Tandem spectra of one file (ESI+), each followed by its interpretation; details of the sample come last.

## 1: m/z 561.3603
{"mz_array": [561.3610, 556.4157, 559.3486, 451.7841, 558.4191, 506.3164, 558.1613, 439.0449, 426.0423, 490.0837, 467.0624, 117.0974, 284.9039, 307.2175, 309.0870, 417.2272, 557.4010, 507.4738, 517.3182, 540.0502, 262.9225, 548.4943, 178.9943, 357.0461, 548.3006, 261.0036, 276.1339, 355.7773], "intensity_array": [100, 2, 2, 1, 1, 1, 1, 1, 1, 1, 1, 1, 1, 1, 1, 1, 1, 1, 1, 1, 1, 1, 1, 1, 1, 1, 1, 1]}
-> Ion formula probably C27H54NaO10+. This ion alone may not settle the call. Observed at 334 s.

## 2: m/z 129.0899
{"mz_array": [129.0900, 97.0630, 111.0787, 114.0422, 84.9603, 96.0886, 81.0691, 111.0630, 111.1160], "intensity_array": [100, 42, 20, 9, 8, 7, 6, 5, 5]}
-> Precursor loses H2O to 111.0787, CH4O to 97.0630. Ion formula probably C7H13O2+. This scan alone may not settle the call. Observed at 374 s.

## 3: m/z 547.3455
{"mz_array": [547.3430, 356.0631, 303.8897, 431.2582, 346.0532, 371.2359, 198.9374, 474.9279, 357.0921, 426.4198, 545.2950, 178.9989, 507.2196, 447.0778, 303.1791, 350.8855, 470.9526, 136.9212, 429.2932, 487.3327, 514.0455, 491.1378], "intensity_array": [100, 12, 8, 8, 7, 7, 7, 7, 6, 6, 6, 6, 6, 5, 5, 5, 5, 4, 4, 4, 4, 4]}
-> Ion formula probably C26H52NaO10+. This ion alone may not settle the call. Observed at 365 s.

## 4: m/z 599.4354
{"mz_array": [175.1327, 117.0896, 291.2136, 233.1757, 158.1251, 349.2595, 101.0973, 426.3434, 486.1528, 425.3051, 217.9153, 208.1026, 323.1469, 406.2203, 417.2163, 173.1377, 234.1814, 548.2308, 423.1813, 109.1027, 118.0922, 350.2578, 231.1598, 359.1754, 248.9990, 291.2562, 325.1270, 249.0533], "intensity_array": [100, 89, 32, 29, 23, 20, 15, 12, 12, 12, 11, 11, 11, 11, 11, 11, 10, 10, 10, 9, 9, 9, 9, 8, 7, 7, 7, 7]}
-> Tentatively PPG (10), CC(O)COC(C)COC(C)COC(C)COC(C)COC(C)COC(C)COC(C)COC(C)COC(C)CO (C30H62O11, [M+H]+). Likely class: Organooxygen compounds. Observed at 352 s.
Structure candidates for C30H62O11 [M+H]+, most likely first: PPG (10), CC(O)COC(C)COC(C)COC(C)COC(C)COC(C)COC(C)COC(C)COC(C)COC(C)CO 51%; CC(O)COC(C)COC(C)COC(C)COC(C)COCC(C)OCC(C)OCC(C)OCC(C)OCC(C)O 19%; something else 30%

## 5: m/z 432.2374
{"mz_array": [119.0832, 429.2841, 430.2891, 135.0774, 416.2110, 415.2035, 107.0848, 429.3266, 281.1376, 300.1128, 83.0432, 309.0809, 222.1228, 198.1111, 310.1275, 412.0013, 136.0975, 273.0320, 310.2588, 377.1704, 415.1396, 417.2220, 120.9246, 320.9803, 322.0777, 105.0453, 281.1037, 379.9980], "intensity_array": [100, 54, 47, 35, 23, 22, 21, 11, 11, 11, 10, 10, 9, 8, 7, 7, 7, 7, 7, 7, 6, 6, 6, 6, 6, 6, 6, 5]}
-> Ion formula probably C24H34NO6+. This scan alone may not settle the call. Some main peaks are unassigned, so the spectrum may be mixed. Observed at 370 s.

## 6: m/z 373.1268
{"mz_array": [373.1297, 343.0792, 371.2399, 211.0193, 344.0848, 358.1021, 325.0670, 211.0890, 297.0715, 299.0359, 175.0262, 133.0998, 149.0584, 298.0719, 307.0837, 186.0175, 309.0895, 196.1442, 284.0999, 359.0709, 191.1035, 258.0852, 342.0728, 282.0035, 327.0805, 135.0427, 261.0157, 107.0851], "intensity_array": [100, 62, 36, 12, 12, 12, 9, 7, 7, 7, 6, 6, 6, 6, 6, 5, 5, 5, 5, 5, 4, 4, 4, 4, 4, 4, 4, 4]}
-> [M+H]+ of C20H20O7; a weak lead is Tangeritin, COc1ccc(-c2cc(=O)c3c(OC)c(OC)c(OC)c(OC)c3o2)cc1 or something close to it. Observed at 345 s.

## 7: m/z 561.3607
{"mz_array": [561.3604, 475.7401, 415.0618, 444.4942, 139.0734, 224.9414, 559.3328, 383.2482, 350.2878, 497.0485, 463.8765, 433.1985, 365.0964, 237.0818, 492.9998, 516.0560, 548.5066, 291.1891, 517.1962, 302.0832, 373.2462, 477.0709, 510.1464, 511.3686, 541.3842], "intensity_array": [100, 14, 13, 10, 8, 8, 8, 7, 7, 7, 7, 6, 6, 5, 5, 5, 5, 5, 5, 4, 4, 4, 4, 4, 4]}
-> Ion formula probably C27H54NaO10+. This ion alone may not settle the call. Observed at 338 s.

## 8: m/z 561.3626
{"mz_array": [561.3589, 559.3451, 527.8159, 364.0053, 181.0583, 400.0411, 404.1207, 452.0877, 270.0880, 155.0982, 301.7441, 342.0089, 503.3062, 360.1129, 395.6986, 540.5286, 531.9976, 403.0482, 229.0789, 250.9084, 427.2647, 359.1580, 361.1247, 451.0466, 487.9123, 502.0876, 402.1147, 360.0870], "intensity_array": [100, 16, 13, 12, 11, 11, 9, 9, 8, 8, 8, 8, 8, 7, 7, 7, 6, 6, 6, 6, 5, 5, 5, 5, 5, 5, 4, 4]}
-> Ion formula probably C27H54NaO10+. This ion alone may not settle the call. Observed at 337 s.

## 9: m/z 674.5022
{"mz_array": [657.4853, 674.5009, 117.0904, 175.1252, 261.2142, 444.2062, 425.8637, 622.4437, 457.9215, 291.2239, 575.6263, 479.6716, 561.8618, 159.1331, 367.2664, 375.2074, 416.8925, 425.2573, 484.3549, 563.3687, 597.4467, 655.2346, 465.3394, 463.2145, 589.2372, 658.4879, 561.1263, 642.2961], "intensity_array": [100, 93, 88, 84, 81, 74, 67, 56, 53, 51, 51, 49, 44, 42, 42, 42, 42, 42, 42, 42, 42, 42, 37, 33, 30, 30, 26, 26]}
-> Ion formula probably C33H72NO12+. This ion alone may not settle the call. Some main peaks are unassigned, so the spectrum may be mixed. Observed at 380 s.

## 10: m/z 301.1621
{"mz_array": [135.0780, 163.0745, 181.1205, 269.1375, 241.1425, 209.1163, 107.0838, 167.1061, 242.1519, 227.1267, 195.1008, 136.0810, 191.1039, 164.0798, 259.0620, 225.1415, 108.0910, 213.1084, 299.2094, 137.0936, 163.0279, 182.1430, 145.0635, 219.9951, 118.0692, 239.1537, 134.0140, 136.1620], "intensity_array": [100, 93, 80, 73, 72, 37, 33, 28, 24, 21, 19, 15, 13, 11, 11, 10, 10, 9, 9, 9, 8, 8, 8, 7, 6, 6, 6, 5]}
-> Peaks explained: 269.1375 C14H21O5+, 241.1425 C13H21O4+, 209.1163 C12H17O3+, 181.1205 C11H17O2+, 163.0745 C10H11O2+, 107.0838 C8H11+. C15H25O6+; most likely C15H24O6 as [M+H]+. No structure assigned. Observed at 340 s.

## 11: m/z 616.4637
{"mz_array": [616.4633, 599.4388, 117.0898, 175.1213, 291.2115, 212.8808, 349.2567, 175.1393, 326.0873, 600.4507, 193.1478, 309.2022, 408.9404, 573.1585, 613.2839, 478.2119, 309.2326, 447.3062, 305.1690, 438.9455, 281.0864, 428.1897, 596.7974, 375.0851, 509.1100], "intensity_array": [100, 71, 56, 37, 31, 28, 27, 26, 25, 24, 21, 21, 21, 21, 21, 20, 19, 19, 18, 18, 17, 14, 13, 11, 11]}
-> Precursor loses NH3 to 599.4388. Ion formula probably C30H66NO11+. This ion alone may not settle the call. Observed at 353 s.

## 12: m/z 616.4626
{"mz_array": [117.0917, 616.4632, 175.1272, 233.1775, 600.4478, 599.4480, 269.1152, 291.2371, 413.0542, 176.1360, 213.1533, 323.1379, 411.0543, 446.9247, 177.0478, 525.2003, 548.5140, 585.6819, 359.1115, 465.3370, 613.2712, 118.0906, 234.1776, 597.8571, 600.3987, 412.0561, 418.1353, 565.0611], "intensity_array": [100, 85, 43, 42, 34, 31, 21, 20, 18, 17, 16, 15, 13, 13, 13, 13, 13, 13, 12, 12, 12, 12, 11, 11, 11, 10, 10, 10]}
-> Ion formula probably C30H66NO11+. This ion alone may not settle the call. Observed at 351 s.

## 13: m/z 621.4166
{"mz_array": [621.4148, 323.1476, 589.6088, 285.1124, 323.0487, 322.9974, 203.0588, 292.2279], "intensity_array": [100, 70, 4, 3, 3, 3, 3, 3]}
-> Composition C30H62NaO11+; not identified further. This ion alone may not settle the call. Observed at 348 s.

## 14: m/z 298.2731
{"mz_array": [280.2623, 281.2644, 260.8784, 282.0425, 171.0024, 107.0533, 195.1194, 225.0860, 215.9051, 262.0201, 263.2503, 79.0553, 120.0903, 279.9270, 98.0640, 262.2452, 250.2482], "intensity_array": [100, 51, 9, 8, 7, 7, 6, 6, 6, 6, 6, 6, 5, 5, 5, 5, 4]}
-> Precursor loses H2O to 280.2623. Assigned ions: 280.2623 C18H34NO+, 79.0553 C6H7+. C18H36NO2+; most likely C18H35NO2 as [M+H]+. No structure assigned. Observed at 374 s.

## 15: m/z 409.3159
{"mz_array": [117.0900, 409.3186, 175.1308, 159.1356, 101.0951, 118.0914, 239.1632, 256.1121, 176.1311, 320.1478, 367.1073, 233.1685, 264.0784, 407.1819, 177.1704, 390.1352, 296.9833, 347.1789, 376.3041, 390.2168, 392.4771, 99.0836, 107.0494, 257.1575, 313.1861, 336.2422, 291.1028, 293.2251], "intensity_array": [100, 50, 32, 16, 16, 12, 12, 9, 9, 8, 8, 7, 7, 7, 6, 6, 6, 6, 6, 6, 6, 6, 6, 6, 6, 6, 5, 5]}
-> C21H45O7+; most likely C21H44O7 as [M+H]+. No structure assigned. Likely class: Organooxygen compounds. Observed at 356 s.
Structure candidates for C21H44O7 [M+H]+, most likely first: CC(O)COC(C)COC(C)COC(C)COC(C)COC(C)COC(C)C (in silico) 11%; CC(C)OC(C)COC(C)COC(C)COC(C)COC(C)COC(C)CO 5%; CC(CO)OCC(C)OCCCCCCOC(C)COC(C)COC(C)CO 3%; something else 81%

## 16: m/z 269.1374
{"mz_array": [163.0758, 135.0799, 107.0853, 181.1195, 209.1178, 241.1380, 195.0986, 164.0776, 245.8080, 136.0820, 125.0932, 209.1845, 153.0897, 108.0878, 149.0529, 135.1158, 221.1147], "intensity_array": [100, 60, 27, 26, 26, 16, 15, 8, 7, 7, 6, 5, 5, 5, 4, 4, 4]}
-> Precursor loses C6H10O5 to 107.0853. C14H21O5+; most likely C14H20O5 as [M+H]+. No structure assigned. This scan alone may not settle the call. Observed at 341 s.

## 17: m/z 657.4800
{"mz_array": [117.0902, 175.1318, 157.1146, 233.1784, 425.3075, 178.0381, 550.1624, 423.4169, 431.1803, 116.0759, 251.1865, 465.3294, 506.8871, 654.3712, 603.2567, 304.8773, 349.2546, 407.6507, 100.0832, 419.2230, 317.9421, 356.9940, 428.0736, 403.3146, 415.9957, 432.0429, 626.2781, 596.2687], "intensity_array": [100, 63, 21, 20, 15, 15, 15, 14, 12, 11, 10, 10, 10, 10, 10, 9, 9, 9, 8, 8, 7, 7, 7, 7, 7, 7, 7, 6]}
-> Fragment formulas: 425.3075 C21H45O8+, 349.2546 C18H37O6+, 251.1865 C12H27O5+, 175.1318 C9H19O3+, 117.0902 C6H13O2+. Likely PPG (11), CC(O)COC(C)COC(C)COC(C)COC(C)COC(C)COC(C)COC(C)COC(C)COC(C)COC(C)CO (C33H68O12, [M+H]+). Likely class: Organooxygen compounds. Observed at 379 s.
Structure candidates for C33H68O12 [M+H]+, most likely first: PPG (11), CC(O)COC(C)COC(C)COC(C)COC(C)COC(C)COC(C)COC(C)COC(C)COC(C)COC(C)CO 85%; something else 15%

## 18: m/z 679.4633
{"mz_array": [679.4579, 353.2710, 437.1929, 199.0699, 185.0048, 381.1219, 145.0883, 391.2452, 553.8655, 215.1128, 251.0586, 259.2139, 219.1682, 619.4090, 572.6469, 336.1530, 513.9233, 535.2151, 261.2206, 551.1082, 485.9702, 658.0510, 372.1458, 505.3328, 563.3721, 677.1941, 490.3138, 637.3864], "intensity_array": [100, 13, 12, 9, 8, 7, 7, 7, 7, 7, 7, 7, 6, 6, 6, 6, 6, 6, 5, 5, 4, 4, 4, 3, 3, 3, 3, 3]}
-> Ion formula probably C33H68NaO12+. This ion alone may not settle the call. Observed at 377 s.

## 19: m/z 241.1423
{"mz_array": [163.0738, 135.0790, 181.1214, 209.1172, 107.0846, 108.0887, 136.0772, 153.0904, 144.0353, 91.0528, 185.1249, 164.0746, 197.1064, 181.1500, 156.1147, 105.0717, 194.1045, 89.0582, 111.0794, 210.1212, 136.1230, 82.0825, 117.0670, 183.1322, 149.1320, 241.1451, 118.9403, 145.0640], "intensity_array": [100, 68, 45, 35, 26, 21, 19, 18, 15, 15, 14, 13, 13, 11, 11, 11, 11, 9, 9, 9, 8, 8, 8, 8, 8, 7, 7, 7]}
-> Precursor loses C2H4O2 to 181.1214. Ion formula probably C13H21O4+. Observed at 341 s.
Structure candidates for C13H20O4 [M+H]+, most likely first: CC(C)OC(=O)C1C(C)CC2(C)CC1C(=O)O2 7%; Phomopsiketone D, CCCC1CC2=C(C(O)CCC2=O)C(OC)O1 3%; something else 90%

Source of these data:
Sample origin: Citrus sinensis
MS platform: maXis 4G
This injection: material: leaf; strain: Valencia orange; extract: ethanol
Data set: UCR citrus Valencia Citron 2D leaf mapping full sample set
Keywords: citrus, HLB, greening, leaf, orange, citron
